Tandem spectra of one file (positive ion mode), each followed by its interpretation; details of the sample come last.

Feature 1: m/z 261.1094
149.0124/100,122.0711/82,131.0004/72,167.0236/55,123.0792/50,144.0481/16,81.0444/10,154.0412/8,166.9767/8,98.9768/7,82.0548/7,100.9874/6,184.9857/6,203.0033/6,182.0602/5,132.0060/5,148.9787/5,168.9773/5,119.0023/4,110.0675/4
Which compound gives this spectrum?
Ion formula probably C13H18NaO4+. This ion alone may not settle the call. Much of the strong signal is not assigned to this ion. It comes off at 5.0 min.

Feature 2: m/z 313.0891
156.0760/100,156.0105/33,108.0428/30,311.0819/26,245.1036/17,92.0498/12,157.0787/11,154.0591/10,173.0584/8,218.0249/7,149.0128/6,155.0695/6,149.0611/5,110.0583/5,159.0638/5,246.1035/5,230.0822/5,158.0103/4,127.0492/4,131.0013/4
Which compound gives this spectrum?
Low-mass fragments fit 156.0760 C6H10N3O2+, 92.0498 C6H6N+. Formula: undetermined. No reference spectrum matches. It comes off at 4.3 min.

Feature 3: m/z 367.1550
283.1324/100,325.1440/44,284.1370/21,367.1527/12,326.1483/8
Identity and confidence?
Ion formula probably C22H23O5+. Estimated probability 0.83. It comes off at 6.7 min.
Peak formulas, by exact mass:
- m/z 283.1324 C18H19O3+ (loss of C4H4O2)
- m/z 325.1440 C20H21O4+ (loss of C2H2O)
- m/z 367.1527 precursor

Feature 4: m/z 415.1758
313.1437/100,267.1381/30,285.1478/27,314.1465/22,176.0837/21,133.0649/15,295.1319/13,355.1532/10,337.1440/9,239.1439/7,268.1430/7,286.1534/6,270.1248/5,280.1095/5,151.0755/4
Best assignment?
Ion formula probably C23H27O7+. Estimated probability 0.70. It comes off at 6.8 min.
Peak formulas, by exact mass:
- m/z 133.0649 C9H9O+
- m/z 151.0755 C9H11O2+
- m/z 176.0837 C11H12O2+•
- m/z 239.1439 C17H19O+ (loss of C6H8O6)
- m/z 267.1381 C18H19O2+ (loss of C5H8O5)
- m/z 285.1478 C18H21O3+ (loss of C5H6O4)
- m/z 295.1319 C19H19O3+ (loss of C4H8O4)
- m/z 313.1437 C19H21O4+ (loss of C4H6O3)
- m/z 337.1440 C21H21O4+ (loss of C2H6O3)
- m/z 355.1532 C21H23O5+ (loss of C2H4O2)

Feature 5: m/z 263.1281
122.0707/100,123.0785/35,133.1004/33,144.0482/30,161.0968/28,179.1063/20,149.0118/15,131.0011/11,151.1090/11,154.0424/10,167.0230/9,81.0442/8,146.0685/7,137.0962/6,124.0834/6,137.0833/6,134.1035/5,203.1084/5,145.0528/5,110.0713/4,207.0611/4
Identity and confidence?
Low-mass fragments fit 137.0962 C9H13O+, 133.1004 C10H13+, 81.0442 C4H5N2+. Formula: undetermined. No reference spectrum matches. It comes off at 5.3 min.

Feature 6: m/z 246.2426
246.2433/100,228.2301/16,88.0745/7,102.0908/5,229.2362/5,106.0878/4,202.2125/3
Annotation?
Composition C14H32NO2+; not identified further. A better scan would help confirm this. It comes off at 5.1 min.

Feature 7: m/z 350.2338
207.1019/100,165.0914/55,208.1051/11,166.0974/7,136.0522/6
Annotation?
Tentative formulas, best first: C20H32NO4+, score 0.53. If C20H32NO4+: assigned ions: 207.1019 C12H15O3+, 165.0914 C10H13O2+. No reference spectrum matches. It comes off at 7.0 min.

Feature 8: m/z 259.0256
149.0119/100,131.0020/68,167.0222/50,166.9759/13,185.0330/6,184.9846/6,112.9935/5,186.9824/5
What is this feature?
Reads as metal adduct ion. Estimated probability 0.82. It comes off at 3.8 min.

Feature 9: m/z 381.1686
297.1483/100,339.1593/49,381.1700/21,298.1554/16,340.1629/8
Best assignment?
Ion formula probably C23H25O5+. Estimated probability 0.51. It comes off at 5.4 min.
Possible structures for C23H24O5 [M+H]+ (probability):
- CCC1=C(c2ccc(OC(C)=O)cc2)C(C)(C)Oc2cc(OC(C)=O)ccc21, p=0.14
- CC(=O)Oc1c(OC(C)=O)c2c(C)coc2c2ccc3c(c12)CCCC3(C)C, p=0.11
- [4-(7-acetyloxy-2-butyl-2H-chromen-3-yl)phenyl] acetate, CCCCC1Oc2cc(OC(C)=O)ccc2C=C1c1ccc(OC(C)=O)cc1, p=0.05
- something else, p=0.70
Peak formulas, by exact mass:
- m/z 297.1483 C19H21O3+ (loss of C4H4O2)
- m/z 298.1554 C19H22O3+•
- m/z 339.1593 C21H23O4+ (loss of C2H2O)
- m/z 381.1700 precursor

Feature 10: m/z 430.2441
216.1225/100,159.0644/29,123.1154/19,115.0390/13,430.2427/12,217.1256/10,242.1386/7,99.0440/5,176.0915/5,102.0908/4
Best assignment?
[M+H]+ of C21H35NO8, probably COC(=O)CCC(=O)OCCN1C(C)(C)CC(OC(=O)CCC(=O)OC)CC1(C)C. Class: Carboxylic acids and derivatives. Estimated probability 0.78. It comes off at 3.9 min.
Possible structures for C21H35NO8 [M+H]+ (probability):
- COC(=O)CCC(=O)OCCN1C(C)(C)CC(OC(=O)CCC(=O)OC)CC1(C)C, p=0.78
- something else, p=0.22
Peak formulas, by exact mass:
- m/z 99.0440 C5H7O2+
- m/z 102.0908 C5H12NO+
- m/z 115.0390 C5H7O3+ (piece *C(=O)CCC(=O)OC)
- m/z 159.0644 C7H11O4+ (piece *CCOC(=O)CCC(=O)OC)
- m/z 176.0915 C7H14NO4+
- m/z 216.1225 C10H18NO4+
- m/z 242.1386 C12H20NO4+ (loss of C9H16O4)
- m/z 430.2427 precursor

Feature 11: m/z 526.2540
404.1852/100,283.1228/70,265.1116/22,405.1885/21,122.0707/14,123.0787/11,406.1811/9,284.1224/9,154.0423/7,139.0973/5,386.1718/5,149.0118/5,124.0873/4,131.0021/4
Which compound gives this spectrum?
Low-mass fragments fit 139.0973 C6H11N4+, 122.0707 C6H8N3+. Formula: undetermined. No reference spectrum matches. It comes off at 4.5 min.

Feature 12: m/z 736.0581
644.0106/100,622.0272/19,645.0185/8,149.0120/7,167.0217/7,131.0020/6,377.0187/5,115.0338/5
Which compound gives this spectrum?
Tentative formulas, best first: C20H28NNaO25P+, score 0.12. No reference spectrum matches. It comes off at 2.4 min.

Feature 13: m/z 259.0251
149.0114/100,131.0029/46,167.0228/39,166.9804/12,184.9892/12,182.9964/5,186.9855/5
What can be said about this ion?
Reads as metal adduct ion. Estimated probability 0.82. It comes off at 2.7 min.

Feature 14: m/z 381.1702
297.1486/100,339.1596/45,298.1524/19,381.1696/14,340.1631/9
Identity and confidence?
Ion formula probably C23H25O5+. Estimated probability 0.51. It comes off at 6.9 min.
Possible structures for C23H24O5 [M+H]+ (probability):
- CCC1=C(c2ccc(OC(C)=O)cc2)C(C)(C)Oc2cc(OC(C)=O)ccc21, p=0.14
- CC(=O)Oc1c(OC(C)=O)c2c(C)coc2c2ccc3c(c12)CCCC3(C)C, p=0.11
- [4-(7-acetyloxy-2-butyl-2H-chromen-3-yl)phenyl] acetate, CCCCC1Oc2cc(OC(C)=O)ccc2C=C1c1ccc(OC(C)=O)cc1, p=0.05
- something else, p=0.70
Peak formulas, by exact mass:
- m/z 297.1486 C19H21O3+ (loss of C4H4O2)
- m/z 339.1596 C21H23O4+ (loss of C2H2O)
- m/z 381.1696 precursor

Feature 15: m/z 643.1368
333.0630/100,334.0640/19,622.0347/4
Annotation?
Ion formula probably C24H28N8NaO8S2+. Estimated probability 0.79. It comes off at 4.4 min.

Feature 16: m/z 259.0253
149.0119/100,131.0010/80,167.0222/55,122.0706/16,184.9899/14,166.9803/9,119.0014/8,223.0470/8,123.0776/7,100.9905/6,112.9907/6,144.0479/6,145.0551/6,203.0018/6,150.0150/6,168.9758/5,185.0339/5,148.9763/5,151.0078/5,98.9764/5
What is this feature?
Reads as metal adduct ion. Estimated probability 0.82. It comes off at 5.1 min.

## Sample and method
Source given for the study: food metagenome
Mass spectrometer: maXis
Study design: Untargeted LC-MS/MS metabolomics of non-fermented liquid foods and beverages such as sauces, juices, milks and sodas, from the Global FoodOmics project. Samples are ethanol extracts of diverse food items, with blanks and a standard mix as controls.
This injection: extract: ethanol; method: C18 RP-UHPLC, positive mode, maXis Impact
Dataset: GFOP - Food - Plate8 normalLQ
